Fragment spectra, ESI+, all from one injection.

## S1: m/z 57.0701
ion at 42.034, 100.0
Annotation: The ion is C4H9+. Possibly formed in the source. Much of the strong signal is not assigned to this ion. Elutes at 1437 s.

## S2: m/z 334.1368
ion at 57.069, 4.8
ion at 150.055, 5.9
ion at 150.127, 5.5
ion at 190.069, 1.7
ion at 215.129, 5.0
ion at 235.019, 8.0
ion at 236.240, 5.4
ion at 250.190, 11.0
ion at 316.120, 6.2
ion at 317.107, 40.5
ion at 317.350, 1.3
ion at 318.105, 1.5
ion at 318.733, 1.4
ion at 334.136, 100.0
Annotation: Fragments with one fitting formula: 150.127 C10H16N+, 57.069 C4H9+. Formula: undetermined. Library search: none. Elutes at 1439 s.

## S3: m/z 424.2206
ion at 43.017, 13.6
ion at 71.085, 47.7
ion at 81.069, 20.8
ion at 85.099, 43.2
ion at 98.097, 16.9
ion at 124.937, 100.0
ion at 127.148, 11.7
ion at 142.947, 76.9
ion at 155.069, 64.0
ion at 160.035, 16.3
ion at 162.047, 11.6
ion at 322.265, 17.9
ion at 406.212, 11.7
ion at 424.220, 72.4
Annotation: Mass differences fit H2O to 406.212. Fragments with one fitting formula: 127.148 C9H19+, 98.097 C6H12N+, 71.085 C5H11+, 43.017 C2H3O+. Formula: undetermined. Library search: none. Elutes at 1408 s.

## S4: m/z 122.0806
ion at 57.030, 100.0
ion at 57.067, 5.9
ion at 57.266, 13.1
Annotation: Tentative composition C4H12NO3+. Possibly formed in the source. Much of the strong signal is not assigned to this ion. Elutes at 1484 s.

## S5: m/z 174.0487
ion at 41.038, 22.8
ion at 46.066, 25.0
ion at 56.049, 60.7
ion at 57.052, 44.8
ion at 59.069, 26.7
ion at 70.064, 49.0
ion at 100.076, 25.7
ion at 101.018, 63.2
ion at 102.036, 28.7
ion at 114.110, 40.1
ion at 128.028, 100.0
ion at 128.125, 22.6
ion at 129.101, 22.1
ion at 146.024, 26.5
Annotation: Formula: undetermined. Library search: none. Elutes at 1451 s.

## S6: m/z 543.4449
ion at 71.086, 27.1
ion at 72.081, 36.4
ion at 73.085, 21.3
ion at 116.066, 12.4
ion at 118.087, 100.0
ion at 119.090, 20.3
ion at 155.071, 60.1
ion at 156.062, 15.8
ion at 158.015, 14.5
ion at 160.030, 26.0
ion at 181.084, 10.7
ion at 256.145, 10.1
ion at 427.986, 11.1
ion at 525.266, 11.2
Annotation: Fragments with one fitting formula: 155.071 C8H11O3+, 118.087 C5H12NO2+, 72.081 C4H10N+, 71.086 C5H11+. Formula: undetermined. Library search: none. Elutes at 1417 s.

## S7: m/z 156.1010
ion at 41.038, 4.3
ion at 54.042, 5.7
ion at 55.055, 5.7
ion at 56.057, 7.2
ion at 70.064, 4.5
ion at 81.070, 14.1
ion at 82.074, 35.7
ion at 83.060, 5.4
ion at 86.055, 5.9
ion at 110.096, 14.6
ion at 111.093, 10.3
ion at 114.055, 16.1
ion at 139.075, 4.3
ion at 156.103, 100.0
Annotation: The ion is C8H14NO2+. Elutes at 1479 s.

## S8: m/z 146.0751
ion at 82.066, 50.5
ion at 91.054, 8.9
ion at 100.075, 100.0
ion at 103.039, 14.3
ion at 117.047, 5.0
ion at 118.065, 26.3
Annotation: Fragments with one fitting formula: 82.066 C5H8N+. Formula: undetermined. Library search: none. Elutes at 1291 s.

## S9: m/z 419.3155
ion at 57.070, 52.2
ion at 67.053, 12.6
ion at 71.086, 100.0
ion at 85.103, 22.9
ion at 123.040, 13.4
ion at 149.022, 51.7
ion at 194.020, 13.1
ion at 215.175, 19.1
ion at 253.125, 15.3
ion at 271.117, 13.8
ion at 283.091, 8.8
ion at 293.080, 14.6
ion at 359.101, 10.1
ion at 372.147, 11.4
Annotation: Fragments with one fitting formula: 71.086 C5H11+, 57.070 C4H9+. Formula: undetermined. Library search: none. Elutes at 1411 s.

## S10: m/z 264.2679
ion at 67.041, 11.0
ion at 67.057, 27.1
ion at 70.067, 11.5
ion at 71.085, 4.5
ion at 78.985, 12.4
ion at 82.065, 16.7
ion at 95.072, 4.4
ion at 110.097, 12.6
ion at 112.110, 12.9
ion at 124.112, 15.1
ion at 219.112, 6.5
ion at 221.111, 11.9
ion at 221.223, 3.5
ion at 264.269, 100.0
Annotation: Tentative composition C18H34N+. Elutes at 1398 s.

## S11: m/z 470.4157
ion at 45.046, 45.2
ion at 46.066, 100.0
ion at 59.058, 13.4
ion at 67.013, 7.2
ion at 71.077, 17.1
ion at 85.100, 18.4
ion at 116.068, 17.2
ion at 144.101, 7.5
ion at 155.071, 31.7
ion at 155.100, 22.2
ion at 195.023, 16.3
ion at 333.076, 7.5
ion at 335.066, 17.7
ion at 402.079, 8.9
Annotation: Fragments with one fitting formula: 155.071 C8H11O3+, 85.100 C6H13+, 46.066 C2H8N+. Formula: undetermined. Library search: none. Elutes at 1386 s.

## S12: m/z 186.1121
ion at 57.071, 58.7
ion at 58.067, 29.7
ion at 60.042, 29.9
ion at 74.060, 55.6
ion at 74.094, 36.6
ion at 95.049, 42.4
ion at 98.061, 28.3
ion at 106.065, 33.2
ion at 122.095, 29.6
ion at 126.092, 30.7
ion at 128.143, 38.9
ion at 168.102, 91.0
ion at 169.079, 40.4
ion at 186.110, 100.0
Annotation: Mass differences fit H2O to 168.102, C2H4O2 to 126.092, C3H9NO2 to 95.049, C5H7NO3 to 57.071. Fragments with one fitting formula: 126.092 C7H12NO+, 98.061 C5H8NO+, 74.060 C3H8NO+. Formula: undetermined. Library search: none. Elutes at 1339 s.

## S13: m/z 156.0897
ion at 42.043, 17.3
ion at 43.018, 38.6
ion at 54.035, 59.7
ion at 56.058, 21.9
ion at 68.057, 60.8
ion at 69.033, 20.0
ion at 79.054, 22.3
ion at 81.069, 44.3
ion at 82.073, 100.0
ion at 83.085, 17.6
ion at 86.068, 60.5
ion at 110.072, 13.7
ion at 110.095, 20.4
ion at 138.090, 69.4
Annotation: Fragments with one fitting formula: 83.085 C6H11+, 79.054 C6H7+. Formula: undetermined. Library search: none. Elutes at 1488 s.

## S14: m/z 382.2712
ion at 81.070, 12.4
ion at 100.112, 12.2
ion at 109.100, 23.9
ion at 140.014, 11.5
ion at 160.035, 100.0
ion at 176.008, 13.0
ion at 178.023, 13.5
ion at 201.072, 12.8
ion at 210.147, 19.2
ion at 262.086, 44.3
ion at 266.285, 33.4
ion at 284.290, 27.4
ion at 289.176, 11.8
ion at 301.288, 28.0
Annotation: Tentative composition C18H41NO5P+. Elutes at 1424 s.

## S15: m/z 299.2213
ion at 57.070, 83.9 "C4H9+"
ion at 74.094, 24.4
ion at 81.071, 100.0 "C6H9+"
ion at 109.064, 70.7 "C7H9O+ (loss of C10H22O3)"
ion at 109.096, 4.5
ion at 130.910, 7.0
ion at 154.083, 21.4
ion at 155.042, 34.6
ion at 155.070, 29.2 "C8H11O3+ (loss of C9H20O)"
ion at 160.036, 91.5
ion at 161.037, 25.2
ion at 162.047, 22.9
ion at 271.137, 14.7
ion at 281.229, 12.9
Annotation: Tentative composition C17H31O4+. Estimated probability 0.52. Elutes at 1406 s.
Possible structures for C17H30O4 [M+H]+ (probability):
0.04 1-O-ethyl 2-O-(5-methylhexyl) cyclohexane-1,2-dicarboxylate, CCOC(=O)C1CCCCC1C(=O)OCCCCC(C)C
0.04 Mono-isononyl-cyclohexane-1,2-dicarboxylate, CCCCC(C)CCCOC(=O)C1CCCCC1C(=O)O
0.03 2-(7-methyloctoxycarbonyl)cyclohexane-1-carboxylic acid, CC(C)CCCCCCOC(=O)C1CCCCC1C(=O)O (in silico)
0.89 other

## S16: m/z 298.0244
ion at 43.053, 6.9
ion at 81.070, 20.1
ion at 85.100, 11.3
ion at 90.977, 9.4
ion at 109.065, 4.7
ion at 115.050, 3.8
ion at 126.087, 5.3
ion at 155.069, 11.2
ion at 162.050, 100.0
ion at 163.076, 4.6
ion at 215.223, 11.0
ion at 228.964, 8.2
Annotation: Fragments with one fitting formula: 81.070 C6H9+, 43.053 C3H7+. Formula: undetermined. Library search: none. Elutes at 1444 s.

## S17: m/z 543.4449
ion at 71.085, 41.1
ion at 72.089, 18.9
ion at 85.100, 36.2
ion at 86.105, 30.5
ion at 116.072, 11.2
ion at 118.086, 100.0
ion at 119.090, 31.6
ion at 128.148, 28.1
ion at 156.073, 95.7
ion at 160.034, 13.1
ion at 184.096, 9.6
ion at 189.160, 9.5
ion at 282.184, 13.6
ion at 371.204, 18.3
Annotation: Fragments with one fitting formula: 118.086 C5H12NO2+, 71.085 C5H11+. Formula: undetermined. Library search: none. Elutes at 1363 s.

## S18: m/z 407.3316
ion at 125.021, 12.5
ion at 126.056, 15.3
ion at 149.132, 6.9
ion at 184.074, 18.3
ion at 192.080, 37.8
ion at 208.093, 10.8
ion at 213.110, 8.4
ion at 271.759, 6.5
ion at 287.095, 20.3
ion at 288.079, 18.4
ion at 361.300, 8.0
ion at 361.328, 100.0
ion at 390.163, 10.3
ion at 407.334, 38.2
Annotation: Mass differences fit CH2O2 to 361.328. Fragments with one fitting formula: 149.132 C11H17+, 126.056 C6H8NO2+. Formula: undetermined. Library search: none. Elutes at 1395 s.

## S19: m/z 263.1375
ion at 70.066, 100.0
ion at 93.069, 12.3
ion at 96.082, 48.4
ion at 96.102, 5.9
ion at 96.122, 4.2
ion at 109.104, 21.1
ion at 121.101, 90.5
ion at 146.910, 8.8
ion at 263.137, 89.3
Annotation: Fragments with one fitting formula: 121.101 C9H13+, 96.082 C6H10N+. Formula: undetermined. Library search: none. Elutes at 1370 s.

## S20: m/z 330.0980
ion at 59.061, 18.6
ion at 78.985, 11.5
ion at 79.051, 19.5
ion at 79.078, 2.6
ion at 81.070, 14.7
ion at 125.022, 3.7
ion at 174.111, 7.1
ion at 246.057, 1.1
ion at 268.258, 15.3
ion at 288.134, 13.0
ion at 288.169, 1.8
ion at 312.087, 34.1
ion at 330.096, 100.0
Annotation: Fragments with one fitting formula: 81.070 C6H9+, 59.061 C2H7N2+. Formula candidates: C18H12N5O2+ (score 0.26, explains 48%). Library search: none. Elutes at 1315 s.

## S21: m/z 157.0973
ion at 41.040, 19.1 "C3H5+ (loss of C4H8N2O2)"
ion at 54.035, 15.6
ion at 70.065, 100.0 "C4H8N+ (loss of C3H5NO2)"
ion at 82.071, 15.9
ion at 83.059, 13.3 "C4H7N2+ (loss of C3H6O2)"
ion at 83.077, 16.6
ion at 85.021, 5.1
ion at 85.071, 26.3
ion at 109.076, 27.5 "C6H9N2+ (loss of CH4O2)"
ion at 111.049, 16.0
ion at 116.068, 17.8
ion at 130.061, 19.5
ion at 130.084, 3.6
Annotation: Likely formula C7H12N2O2 ([M+H]+, ion C7H13N2O2+). Estimated probability 0.72. Elutes at 1482 s.
Possible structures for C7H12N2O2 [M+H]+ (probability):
0.24 methyl 4,5,6,7-tetrahydro-1H-1,3-diazepine-7-carboxylate, COC(=O)C1CCCN=CN1
0.76 other

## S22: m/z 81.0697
ion at 41.038, 45.1 "C3H5+ (loss of C3H4)"
ion at 53.038, 100.0 "C4H5+ (loss of C2H4)"
ion at 53.066, 3.2
ion at 55.054, 16.1 "C4H7+ (loss of C2H2)"
ion at 66.043, 4.3
ion at 77.038, 32.4
ion at 79.055, 43.0
ion at 81.069, 43.3
Annotation: Tentative composition C6H9+. Estimated probability 0.73. Elutes at 1325 s.

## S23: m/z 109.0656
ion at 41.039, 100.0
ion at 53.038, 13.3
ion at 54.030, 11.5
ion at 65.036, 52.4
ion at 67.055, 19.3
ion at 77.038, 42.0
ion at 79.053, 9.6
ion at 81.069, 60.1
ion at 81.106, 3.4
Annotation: Mass differences fit C2H2O to 67.055. Fragments with one fitting formula: 67.055 C5H7+, 41.039 C3H5+. Formula: undetermined. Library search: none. Elutes at 1359 s.

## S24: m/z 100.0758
ion at 44.013, 5.0 "CH2NO+ (loss of C4H8)"
ion at 44.050, 83.6 "C2H6N+ (loss of C3H4O)"
ion at 53.039, 21.0 "C4H5+ (loss of CH5NO)"
ion at 55.054, 100.0 "C4H7+ (loss of CH3NO)"
ion at 56.047, 19.8
ion at 58.066, 13.8 "C3H8N+ (loss of C2H2O)"
ion at 67.041, 4.2
ion at 72.081, 28.4 "C4H10N+ (loss of CO)"
Annotation: Likely formula C5H9NO ([M+H]+, ion C5H10NO+). Estimated probability 0.83. Elutes at 1453 s.

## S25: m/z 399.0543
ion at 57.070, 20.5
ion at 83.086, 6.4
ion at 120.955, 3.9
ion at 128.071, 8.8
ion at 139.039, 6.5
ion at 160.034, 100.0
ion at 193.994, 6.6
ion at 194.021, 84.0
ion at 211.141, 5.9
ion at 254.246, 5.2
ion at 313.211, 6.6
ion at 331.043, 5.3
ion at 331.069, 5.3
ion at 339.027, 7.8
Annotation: Fragments with one fitting formula: 83.086 C6H11+, 57.070 C4H9+. Formula: undetermined. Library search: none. Elutes at 1409 s.

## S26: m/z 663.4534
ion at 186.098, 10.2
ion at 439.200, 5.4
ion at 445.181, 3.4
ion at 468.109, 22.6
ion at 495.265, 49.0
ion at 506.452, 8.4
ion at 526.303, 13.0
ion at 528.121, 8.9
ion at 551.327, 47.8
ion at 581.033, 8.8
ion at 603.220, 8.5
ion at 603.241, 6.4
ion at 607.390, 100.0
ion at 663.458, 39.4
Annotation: Mass differences fit C4H8 to 607.390. Formula: undetermined. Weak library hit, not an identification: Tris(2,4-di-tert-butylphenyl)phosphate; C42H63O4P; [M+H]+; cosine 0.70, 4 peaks. Elutes at 1377 s.

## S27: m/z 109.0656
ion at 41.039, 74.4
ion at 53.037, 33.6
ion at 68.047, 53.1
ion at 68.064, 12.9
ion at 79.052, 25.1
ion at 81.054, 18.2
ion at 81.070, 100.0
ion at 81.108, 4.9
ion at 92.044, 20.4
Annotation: Fragments with one fitting formula: 81.070 C6H9+, 41.039 C3H5+. Formula: undetermined. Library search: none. Elutes at 1284 s.

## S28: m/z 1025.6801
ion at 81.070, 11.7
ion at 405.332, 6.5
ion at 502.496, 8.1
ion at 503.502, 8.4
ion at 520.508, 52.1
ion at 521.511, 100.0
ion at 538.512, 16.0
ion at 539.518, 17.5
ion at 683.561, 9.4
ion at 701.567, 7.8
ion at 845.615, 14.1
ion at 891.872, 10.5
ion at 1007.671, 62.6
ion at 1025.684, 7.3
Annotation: Mass differences fit H2O to 1007.671, C6H12O6 to 845.615. Fragments with one fitting formula: 81.070 C6H9+. Formula: undetermined. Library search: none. Elutes at 1398 s.

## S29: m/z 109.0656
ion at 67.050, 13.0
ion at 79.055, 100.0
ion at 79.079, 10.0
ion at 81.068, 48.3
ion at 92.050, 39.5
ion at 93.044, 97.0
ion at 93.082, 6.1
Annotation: Mass differences fit CH2O to 79.055. Formula: undetermined. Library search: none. Elutes at 1322 s.

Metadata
Organism or sample type: Homo sapiens
Instrument: 6545 Q-TOF LC/MS
Study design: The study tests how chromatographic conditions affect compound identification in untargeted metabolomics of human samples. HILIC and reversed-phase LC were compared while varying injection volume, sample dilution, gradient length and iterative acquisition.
Run details: gradient duration: 120 min; dose: 10 uL injection
Title: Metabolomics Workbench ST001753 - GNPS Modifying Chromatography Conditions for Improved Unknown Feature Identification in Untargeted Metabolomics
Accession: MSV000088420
